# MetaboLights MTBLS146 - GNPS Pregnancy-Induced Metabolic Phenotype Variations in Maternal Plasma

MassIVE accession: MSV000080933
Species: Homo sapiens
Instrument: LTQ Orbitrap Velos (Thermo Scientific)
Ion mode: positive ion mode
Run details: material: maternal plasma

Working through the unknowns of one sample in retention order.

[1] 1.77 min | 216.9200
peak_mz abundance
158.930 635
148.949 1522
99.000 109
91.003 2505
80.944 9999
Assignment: Likely inorganic or metal-containing ion.

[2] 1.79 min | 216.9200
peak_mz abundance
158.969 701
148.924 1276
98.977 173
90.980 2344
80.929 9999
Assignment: Likely inorganic or metal-containing ion.

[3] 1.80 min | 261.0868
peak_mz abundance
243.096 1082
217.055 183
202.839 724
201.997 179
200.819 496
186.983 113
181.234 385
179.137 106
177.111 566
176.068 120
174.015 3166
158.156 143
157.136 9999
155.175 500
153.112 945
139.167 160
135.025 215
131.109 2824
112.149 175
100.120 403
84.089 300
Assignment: Composition C8H18N2NaO4S+; not identified further. A better scan would help confirm this. Much of the strong signal is not assigned to this ion.

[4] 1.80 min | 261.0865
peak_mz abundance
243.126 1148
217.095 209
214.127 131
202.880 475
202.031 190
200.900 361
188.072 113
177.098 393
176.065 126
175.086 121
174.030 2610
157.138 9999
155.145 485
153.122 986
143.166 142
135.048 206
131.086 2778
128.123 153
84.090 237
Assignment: Composition C8H18N2NaO4S+; not identified further. A better scan would help confirm this. Much of the strong signal is not assigned to this ion.

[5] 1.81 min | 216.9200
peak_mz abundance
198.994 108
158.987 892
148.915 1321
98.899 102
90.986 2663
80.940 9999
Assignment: Likely inorganic or metal-containing ion. A better scan would help confirm this.

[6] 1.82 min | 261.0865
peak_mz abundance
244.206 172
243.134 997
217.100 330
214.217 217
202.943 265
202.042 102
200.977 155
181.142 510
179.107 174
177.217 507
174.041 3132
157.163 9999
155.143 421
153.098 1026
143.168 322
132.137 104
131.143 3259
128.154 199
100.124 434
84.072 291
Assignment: Composition C8H18N2NaO4S+; not identified further. A better scan would help confirm this. Much of the strong signal is not assigned to this ion.

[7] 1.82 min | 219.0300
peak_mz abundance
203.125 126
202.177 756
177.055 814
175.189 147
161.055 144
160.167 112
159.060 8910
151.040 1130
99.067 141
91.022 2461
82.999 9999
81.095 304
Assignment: Likely inorganic or metal-containing ion. A better scan would help confirm this.

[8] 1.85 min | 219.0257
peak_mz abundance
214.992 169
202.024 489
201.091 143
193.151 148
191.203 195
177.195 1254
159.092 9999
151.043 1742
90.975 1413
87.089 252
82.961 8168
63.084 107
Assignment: Likely inorganic or metal-containing ion. A better scan would help confirm this.

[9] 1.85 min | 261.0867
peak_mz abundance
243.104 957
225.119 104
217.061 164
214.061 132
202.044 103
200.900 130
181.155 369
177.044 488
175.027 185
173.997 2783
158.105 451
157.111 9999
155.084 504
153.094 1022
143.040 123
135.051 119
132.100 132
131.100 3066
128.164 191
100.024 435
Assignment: Composition C8H18N2NaO4S+; not identified further. A better scan would help confirm this. Much of the strong signal is not assigned to this ion.

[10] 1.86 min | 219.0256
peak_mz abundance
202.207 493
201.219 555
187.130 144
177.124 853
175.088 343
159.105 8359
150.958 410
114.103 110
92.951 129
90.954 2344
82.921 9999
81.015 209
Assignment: Likely inorganic or metal-containing ion. A better scan would help confirm this.

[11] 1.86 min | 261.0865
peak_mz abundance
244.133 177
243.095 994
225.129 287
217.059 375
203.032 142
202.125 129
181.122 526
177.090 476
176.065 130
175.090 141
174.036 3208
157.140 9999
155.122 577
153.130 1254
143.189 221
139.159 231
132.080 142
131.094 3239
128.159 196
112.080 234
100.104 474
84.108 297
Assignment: Composition C8H18N2NaO4S+; not identified further. A better scan would help confirm this. Much of the strong signal is not assigned to this ion.

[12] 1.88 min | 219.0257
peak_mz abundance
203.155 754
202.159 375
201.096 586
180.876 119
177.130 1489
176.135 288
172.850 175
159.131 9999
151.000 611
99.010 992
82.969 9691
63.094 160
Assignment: Likely inorganic or metal-containing ion. A better scan would help confirm this.

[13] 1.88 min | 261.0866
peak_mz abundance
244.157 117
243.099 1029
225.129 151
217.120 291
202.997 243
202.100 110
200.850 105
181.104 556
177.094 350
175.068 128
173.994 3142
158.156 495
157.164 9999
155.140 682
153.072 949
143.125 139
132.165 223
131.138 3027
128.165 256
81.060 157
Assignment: Composition C8H18N2NaO4S+; not identified further. A better scan would help confirm this. Much of the strong signal is not assigned to this ion.

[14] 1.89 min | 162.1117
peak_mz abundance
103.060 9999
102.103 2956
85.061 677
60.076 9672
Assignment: Composition C7H16NO3+; not identified further. A better scan would help confirm this. Much of the strong signal is not assigned to this ion.

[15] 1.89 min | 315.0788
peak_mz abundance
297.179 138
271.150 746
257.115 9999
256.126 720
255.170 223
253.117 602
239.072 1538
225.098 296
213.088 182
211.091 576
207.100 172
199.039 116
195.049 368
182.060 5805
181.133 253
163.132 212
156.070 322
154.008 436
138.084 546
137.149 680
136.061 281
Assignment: Best ion formula, uncertain: C10H16N2NaO8+. A better scan would help confirm this. Much of the strong signal is not assigned to this ion.

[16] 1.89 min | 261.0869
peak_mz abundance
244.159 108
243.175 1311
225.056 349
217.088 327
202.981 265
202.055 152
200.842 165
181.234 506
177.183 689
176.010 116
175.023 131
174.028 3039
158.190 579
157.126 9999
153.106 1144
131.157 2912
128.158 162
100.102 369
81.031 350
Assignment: Best ion formula, uncertain: C8H18N2NaO4S+. A better scan would help confirm this. Much of the strong signal is not assigned to this ion.

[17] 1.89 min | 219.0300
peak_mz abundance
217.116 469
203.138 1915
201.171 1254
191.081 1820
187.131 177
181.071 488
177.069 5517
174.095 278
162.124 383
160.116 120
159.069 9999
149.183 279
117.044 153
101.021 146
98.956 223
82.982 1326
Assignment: Likely inorganic or metal-containing ion. A better scan would help confirm this.

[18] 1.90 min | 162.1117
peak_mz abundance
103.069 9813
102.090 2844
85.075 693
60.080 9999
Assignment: Best ion formula, uncertain: C7H16NO3+.
Peak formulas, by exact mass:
m/z 60.080 C3H10N+
m/z 102.090 C5H12NO+ (C2H4O2 lost)

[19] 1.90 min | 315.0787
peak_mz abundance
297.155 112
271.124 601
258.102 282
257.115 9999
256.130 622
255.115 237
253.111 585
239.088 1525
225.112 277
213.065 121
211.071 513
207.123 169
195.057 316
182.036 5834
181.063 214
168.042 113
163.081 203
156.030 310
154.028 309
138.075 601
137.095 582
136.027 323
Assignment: Best ion formula, uncertain: C10H16N2NaO8+. A better scan would help confirm this. Much of the strong signal is not assigned to this ion.

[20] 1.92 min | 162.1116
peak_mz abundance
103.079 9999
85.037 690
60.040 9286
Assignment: Best ion formula, uncertain: C7H16NO3+. Much of the strong signal is not assigned to this ion.

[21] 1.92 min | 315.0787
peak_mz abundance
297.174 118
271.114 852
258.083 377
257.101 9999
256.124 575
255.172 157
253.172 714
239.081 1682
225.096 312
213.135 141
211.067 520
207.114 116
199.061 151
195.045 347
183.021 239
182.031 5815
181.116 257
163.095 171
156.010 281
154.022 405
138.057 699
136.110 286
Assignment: Best ion formula, uncertain: C10H16N2NaO8+. A better scan would help confirm this. Much of the strong signal is not assigned to this ion.

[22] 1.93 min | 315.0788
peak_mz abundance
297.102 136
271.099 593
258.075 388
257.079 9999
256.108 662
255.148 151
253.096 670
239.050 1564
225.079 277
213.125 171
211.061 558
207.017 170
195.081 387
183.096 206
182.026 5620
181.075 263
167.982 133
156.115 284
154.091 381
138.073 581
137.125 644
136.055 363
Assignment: Best structure, with high confidence: EDTA, O=C(O)CN(CCN(CC(=O)O)CC(=O)O)CC(=O)O (C10H16N2O8, [M+Na]+). A better scan would help confirm this.
Ranked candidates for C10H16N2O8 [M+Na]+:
EDTA, O=C(O)CN(CCN(CC(=O)O)CC(=O)O)CC(=O)O, p=0.92
something else, p=0.08
Peak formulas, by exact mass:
m/z 257.079 C10H13N2O6+ (H3NaO2 lost)
